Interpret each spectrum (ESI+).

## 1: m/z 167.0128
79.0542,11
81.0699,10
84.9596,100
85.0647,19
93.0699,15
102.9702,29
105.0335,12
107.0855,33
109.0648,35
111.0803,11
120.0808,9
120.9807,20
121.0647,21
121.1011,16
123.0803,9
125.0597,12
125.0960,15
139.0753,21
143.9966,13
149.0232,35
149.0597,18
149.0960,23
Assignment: Likely inorganic or metal-containing ion. This scan alone may not settle the call. Eluted at 0.9 min.

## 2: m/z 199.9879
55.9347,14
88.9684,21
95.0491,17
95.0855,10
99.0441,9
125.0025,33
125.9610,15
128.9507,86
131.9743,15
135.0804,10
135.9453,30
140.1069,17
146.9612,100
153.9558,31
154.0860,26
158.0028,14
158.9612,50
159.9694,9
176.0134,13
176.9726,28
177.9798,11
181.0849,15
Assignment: Probably not a sample metabolite as such: iron adduct ion, FeC5H8N2O3+. Eluted at 1.0 min.

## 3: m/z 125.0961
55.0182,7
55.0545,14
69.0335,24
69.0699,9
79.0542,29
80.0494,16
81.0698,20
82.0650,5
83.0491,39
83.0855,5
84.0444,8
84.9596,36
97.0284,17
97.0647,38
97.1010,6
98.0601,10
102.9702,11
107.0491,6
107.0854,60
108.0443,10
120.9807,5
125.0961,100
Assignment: C8H13O+; most likely C8H12O as [M+H]+. No structure assigned. Eluted at 1.0 min.
Possible structures for C8H12O [M+H]+ (probability): 2-butylfuran, CCCCc1ccco1: 0.25 | 2,3-Dimethyl-2-cyclohexen-1-one, CC1=C(C)C(=O)CCC1: 0.09 | 6-methylcyclohept-2-en-1-one, CC1CCC=CC(=O)C1: 0.05 | not listed: 0.61
Annotated peaks: 55.0182 C3H3O+ (C5H10 lost) | 55.0545 C4H7+ (C4H6O lost) | 69.0335 C4H5O+ (C4H8 lost) | 69.0699 C5H9+ (C3H4O lost) | 79.0542 C6H7+ (C2H6O lost) | 81.0698 C6H9+ (C2H4O lost) | 83.0491 C5H7O+ (C3H6 lost) | 83.0855 C6H11+ (C2H2O lost) | 97.0647 C6H9O+ (C2H4 lost) | 97.1010 C7H13+ (CO lost) | 107.0854 C8H11+ (H2O lost) | 125.0961 C8H13O+ (precursor)

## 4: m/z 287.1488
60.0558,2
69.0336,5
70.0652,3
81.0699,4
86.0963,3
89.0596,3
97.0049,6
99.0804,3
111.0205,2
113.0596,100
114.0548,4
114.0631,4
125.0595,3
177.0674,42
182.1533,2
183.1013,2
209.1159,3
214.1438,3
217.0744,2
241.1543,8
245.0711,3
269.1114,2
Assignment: C14H23O6+; most likely C14H22O6 as [M+H]+. No structure assigned. This scan alone may not settle the call. Eluted at 0.9 min.
Possible structures for C14H22O6 [M+H]+ (probability): C=C(C)C(=O)OCCOCCOCCOC(=O)C(=C)C: 0.38 | not listed: 0.62
Annotated peaks: 69.0336 C4H5O+ | 81.0699 C6H9+ | 113.0596 C6H9O2+

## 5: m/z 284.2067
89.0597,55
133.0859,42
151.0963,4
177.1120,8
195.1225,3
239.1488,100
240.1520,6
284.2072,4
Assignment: [M+NH4]+ of C12H26O6; best candidate, uncertain: 3,6,9,12,15-Pentaoxaheptadecan-1-ol, CCOCCOCCOCCOCCOCCO. Class: Organooxygen compounds. Eluted at 0.9 min.
Possible structures for C12H26O6 [M+NH4]+ (probability): 3,6,9,12,15-Pentaoxaheptadecan-1-ol, CCOCCOCCOCCOCCOCCO: 0.55 | not listed: 0.45
Annotated peaks: 89.0597 C4H9O2+ | 133.0859 C6H13O3+ | 239.1488 C10H23O6+ (C2H7N lost) | 284.2072 C12H30NO6+ (precursor)

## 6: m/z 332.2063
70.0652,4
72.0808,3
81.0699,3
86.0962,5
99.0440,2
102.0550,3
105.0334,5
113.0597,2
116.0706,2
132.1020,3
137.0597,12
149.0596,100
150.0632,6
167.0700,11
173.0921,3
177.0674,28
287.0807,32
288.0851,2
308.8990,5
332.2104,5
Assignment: C16H30NO6+; most likely C16H26O6 as [M+NH4]+. No structure assigned. This scan alone may not settle the call. Eluted at 1.0 min.
Annotated peaks: 105.0334 C7H5O+ | 137.0597 C8H9O2+ | 149.0596 C9H9O2+ | 167.0700 C9H11O3+ | 332.2104 C16H30NO6+ (precursor)

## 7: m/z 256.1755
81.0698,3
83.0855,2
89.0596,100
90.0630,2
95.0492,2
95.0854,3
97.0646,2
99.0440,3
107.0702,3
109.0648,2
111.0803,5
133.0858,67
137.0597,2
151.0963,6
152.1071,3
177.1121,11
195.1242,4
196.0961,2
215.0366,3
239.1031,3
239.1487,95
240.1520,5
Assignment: Likely pentaethylene glycol, OCCOCCOCCOCCOCCO (C10H22O6, [M+NH4]+). Class: Organooxygen compounds. Eluted at 0.8 min.
Possible structures for C10H22O6 [M+NH4]+ (probability): pentaethylene glycol, OCCOCCOCCOCCOCCO: 0.89 | not listed: 0.11
Annotated peaks: 89.0596 C4H9O2+ (*CCOCCO) | 111.0803 C7H11O+ | 133.0858 C6H13O3+ (*CCOCCOCCO) | 151.0963 C6H15O4+ (*OCCOCCOCCO) | 177.1121 C8H17O4+ (*CCOCCOCCOCCO) | 239.1487 C10H23O6+ (NH3 lost)

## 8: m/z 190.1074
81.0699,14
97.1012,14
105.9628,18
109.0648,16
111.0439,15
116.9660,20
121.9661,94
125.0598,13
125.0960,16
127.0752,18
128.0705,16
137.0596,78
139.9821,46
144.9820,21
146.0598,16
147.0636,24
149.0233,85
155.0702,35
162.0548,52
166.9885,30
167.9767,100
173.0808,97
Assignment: C8H16NO4+; most likely C8H12O4 as [M+NH4]+. No structure assigned. Some main peaks are unassigned, so the spectrum may be mixed. Eluted at 0.8 min.

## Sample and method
Source given for the study: built environment
Acquired on: Q Exactive
Sample metadata: method: C18 positive ESI Q Exactive Plus; material: metal surface swab; surface location: stair_handrail; extract: 50% ethanol; setting: office building
Project: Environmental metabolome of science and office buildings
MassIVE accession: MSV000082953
